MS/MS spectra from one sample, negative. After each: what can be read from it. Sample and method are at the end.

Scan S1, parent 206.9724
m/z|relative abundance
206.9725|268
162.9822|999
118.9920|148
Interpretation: Reads as inorganic or metal-containing ion. (p = 0.80). tR 5.7 min. Collision energy 30.

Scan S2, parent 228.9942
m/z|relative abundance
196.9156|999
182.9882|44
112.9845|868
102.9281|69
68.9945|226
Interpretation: Composition C4H3F6O4-; not identified further. The spectrum may be mixed. tR 5.7 min. Collision energy 30.

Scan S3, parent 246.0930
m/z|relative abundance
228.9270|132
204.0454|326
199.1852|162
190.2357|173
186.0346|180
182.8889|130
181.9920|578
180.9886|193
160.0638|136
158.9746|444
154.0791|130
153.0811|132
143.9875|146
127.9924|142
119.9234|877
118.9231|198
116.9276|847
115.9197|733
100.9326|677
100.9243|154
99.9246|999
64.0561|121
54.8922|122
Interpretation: Probably not a sample metabolite as such: iron adduct ion, FeC10H22O3-. (p = 0.56). tR 5.7 min. Collision energy 30.

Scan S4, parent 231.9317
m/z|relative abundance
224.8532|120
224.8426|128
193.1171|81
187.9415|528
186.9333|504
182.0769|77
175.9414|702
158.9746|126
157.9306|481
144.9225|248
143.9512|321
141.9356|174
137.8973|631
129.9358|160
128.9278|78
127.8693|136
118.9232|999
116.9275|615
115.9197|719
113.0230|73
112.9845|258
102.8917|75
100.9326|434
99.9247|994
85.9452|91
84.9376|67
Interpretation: Reads as inorganic or metal-containing ion. (p = 0.80). tR 5.8 min. Collision energy 30.

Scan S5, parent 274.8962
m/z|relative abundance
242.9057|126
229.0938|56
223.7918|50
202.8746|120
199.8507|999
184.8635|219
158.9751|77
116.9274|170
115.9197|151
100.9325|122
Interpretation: Reads as inorganic or metal-containing ion. (p = 0.80). tR 5.8 min. Collision energy 30.

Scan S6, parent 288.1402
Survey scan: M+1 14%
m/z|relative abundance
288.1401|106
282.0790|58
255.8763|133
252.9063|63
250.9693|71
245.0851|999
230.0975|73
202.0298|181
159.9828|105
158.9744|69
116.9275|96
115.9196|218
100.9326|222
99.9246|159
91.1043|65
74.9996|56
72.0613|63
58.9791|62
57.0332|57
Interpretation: Tentative formulas, best first: C20H18NO- 0.14. tR 5.8 min. Collision energy 30.

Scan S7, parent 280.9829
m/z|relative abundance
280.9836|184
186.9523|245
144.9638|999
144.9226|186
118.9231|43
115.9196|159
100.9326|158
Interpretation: Reads as inorganic or metal-containing ion. (p = 0.80) The spectrum may be mixed. tR 5.9 min. Collision energy 30.

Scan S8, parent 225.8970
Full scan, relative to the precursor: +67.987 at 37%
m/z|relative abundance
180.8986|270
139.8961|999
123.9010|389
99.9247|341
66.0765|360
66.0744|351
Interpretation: Reads as inorganic or metal-containing ion. (p = 0.65). tR 5.9 min. Collision energy 30.

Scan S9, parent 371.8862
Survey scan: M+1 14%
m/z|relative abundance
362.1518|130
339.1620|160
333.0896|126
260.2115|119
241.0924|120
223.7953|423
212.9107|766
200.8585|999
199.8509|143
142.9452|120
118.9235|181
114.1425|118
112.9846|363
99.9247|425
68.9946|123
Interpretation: Reads as inorganic or metal-containing ion. (p = 0.80). tR 5.9 min. Collision energy 30.

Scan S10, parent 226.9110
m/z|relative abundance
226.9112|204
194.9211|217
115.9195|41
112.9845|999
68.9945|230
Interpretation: Reads as inorganic or metal-containing ion. (p = 0.80) The spectrum may be mixed. tR 6.0 min. Collision energy 30.

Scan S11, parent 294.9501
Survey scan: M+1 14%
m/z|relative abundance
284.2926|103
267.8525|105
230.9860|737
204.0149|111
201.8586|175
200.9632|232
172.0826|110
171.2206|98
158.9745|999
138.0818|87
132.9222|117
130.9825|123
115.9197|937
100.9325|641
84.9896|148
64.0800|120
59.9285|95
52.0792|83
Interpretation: Reads as inorganic or metal-containing ion. (p = 0.80). tR 6.1 min. Collision energy 30.

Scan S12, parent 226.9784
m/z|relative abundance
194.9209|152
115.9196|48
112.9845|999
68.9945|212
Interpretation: Reads as inorganic or metal-containing ion. A better scan would help confirm this. (p = 0.78). tR 6.1 min. Collision energy 30.

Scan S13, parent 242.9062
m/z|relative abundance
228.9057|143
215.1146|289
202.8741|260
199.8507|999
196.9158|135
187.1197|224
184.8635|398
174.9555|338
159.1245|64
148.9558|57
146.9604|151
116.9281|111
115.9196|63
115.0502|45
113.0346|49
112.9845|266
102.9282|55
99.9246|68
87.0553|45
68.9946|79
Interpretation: Reads as inorganic or metal-containing ion. (p = 0.80) The spectrum may be mixed. tR 6.1 min. Collision energy 30.

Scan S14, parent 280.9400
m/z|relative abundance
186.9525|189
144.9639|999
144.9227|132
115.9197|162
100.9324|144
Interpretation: Reads as inorganic or metal-containing ion. (p = 0.80). tR 6.1 min. Collision energy 30.

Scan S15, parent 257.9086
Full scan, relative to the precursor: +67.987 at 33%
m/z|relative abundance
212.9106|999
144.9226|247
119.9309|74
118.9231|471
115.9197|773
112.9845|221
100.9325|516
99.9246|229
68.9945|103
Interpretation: Reads as inorganic or metal-containing ion. (p = 0.80). tR 6.2 min. Collision energy 30.

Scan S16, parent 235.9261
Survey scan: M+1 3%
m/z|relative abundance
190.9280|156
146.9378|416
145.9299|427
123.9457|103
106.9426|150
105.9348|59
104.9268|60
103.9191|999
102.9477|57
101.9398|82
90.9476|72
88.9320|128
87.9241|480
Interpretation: Reads as inorganic or metal-containing ion. (p = 0.80). tR 6.2 min. Collision energy 30.

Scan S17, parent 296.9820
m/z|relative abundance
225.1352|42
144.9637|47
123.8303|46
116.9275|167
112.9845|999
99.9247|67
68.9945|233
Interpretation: Reads as inorganic or metal-containing ion. (p = 0.80). tR 6.2 min. Collision energy 30.

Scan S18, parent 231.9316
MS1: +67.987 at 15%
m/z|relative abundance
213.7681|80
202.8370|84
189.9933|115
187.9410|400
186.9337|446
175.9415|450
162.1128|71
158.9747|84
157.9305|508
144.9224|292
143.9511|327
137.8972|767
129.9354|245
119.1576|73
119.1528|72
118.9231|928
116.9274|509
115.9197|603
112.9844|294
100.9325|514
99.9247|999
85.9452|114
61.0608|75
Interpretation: Reads as inorganic or metal-containing ion. (p = 0.80). tR 6.2 min. Collision energy 30.

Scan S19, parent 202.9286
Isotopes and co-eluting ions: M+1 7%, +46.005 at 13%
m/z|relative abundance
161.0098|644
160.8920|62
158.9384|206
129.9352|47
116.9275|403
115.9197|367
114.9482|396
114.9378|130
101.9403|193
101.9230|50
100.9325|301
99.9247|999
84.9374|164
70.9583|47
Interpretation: Reads as inorganic or metal-containing ion. (p = 0.80). tR 6.2 min. Collision energy 30.

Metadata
MS platform: Thermo Q Exactive HF-X Orbitrap
Study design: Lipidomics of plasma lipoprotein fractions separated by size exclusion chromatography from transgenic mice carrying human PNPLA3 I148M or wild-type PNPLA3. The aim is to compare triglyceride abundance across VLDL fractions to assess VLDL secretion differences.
Method: reversed phase C30, polarity switching
Run type: pooled QC
This injection: sec fraction: QC Pool; sample source: Plasma VLDL Fraction; material: Blood (plasma)
Title: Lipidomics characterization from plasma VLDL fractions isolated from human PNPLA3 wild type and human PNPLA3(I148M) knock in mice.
